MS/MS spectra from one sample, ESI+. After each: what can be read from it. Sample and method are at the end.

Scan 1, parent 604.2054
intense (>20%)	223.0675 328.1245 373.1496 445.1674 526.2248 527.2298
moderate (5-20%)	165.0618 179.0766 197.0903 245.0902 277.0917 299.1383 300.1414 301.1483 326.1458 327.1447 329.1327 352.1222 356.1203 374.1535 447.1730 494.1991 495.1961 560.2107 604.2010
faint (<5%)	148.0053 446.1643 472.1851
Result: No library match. Formula candidates: C26H38NO13S+ (score 0.20, explains 100%). Elutes at 257 s.

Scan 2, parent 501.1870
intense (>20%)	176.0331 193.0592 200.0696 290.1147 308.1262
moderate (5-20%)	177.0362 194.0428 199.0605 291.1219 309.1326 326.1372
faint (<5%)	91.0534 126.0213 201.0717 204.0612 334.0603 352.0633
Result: Ion formula probably C25H29N2O9+. Elutes at 258 s.
Fragment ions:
  91.0534 C7H7+
  176.0331 C9H6NO3+
  193.0592 C9H9N2O3+
  194.0428 C9H8NO4+
  199.0605 C9H11O5+
  200.0696 C12H10NO2+
  290.1147 C19H16NO2+
  291.1219 C16H19O5+
  308.1262 C19H18NO3+
  309.1326 C16H21O6+
  326.1372 C19H20NO4+
Structure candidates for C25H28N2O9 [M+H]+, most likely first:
  CC(CCc1ccccc1)n1ccc2cc(O)c(OC3OC(C(=O)O)C(O)C(O)C3O)c(C(N)=O)c21: 0.43
  CC(CCc1ccccc1)n1ccc2cc(OC3OC(C(=O)O)C(O)C(O)C3O)c(O)c(C(N)=O)c21: 0.08
  other: 0.49

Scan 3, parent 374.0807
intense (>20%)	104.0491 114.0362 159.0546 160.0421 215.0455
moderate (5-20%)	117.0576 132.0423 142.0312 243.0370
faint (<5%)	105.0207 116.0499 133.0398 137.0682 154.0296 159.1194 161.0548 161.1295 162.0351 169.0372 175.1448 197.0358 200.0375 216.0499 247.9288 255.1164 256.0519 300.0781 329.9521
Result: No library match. Formula candidates: C17H16N3O5S+ (score 0.54, explains 87%). If right, neutral C17H15N3O5S, [M+H]+. If C17H16N3O5S+: assigned ions: 300.0781 C15H14N3O2S+, 243.0370 C12H7N2O4+, 161.0548 C5H9N2O4+, 160.0421 C6H10NO2S+, 159.0546 C9H7N2O+, 142.0312 C6H8NOS+, 132.0423 C8H6NO+, 114.0362 C5H8NS+, 104.0491 C7H6N+. Elutes at 271 s.

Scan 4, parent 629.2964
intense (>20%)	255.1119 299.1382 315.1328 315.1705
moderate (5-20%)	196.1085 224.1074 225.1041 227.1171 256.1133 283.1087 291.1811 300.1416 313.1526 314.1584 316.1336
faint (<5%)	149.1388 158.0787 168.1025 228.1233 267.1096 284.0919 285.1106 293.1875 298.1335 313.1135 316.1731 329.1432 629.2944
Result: Ion formula probably C33H42N4NaO7+. Another ion of the same compound would help confirm this. Elutes at 271 s.
Fragment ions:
  224.1074 C15H14NO+
  629.2944 C33H42N4NaO7+ precursor

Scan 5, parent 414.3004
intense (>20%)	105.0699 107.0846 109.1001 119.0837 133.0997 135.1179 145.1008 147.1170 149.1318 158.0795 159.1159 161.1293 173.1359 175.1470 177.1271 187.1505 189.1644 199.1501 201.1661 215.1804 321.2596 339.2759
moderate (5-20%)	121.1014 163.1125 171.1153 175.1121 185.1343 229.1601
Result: The ion is C26H40NO3+. Possibly formed in the source. Elutes at 319 s.
Fragment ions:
  105.0699 C8H9+
  107.0846 C8H11+
  109.1001 C8H13+
  119.0837 C9H11+
  121.1014 C9H13+
  133.0997 C10H13+
  135.1179 C10H15+
  145.1008 C11H13+
  147.1170 C11H15+
  149.1318 C11H17+
  158.0795 C7H12NO3+
  159.1159 C12H15+
  163.1125 C11H15O+
  171.1153 C13H15+
  175.1121 C12H15O+
  175.1470 C13H19+
  177.1271 C12H17O+
  189.1644 C14H21+
  215.1804 C16H23+
  229.1601 C16H21O+
  321.2596 C24H33+ (loss of C2H7NO3)

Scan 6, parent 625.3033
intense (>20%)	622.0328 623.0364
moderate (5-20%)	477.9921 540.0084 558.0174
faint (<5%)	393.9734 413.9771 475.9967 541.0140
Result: Ion formula probably C34H42N4NaO6+. Another ion of the same compound would help confirm this. Much of the strong signal is not assigned to this ion. Elutes at 407 s.

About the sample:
Source: Homo sapiens
Mass spectrometer: maXis
Study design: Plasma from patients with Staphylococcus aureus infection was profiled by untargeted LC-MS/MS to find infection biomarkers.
Material: plasma
Dataset: S aureus infection biomarkers
